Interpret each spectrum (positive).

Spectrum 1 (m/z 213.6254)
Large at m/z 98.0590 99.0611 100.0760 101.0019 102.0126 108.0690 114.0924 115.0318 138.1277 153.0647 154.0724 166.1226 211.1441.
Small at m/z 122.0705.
No annotation. Eluted at 647 s.

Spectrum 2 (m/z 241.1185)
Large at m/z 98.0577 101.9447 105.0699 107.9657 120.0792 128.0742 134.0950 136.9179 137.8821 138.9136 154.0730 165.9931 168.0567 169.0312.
Unassigned. Eluted at 751 s.

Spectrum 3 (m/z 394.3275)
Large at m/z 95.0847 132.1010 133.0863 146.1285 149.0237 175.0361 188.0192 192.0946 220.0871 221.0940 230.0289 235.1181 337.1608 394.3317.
Small ions: 146.1285 C6H16N3O+. Eluted at 740 s.

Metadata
Organism or sample type: Photorhabdus or Xenorhabdus
Mass spectrometer: impact
Preparation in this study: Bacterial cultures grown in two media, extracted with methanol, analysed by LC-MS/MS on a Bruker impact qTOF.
Method: Bruker impact qTOF LC-MS/MS
Extract: methanol
Material: bacterial culture extract
Study: PhotoXeno Thai screen
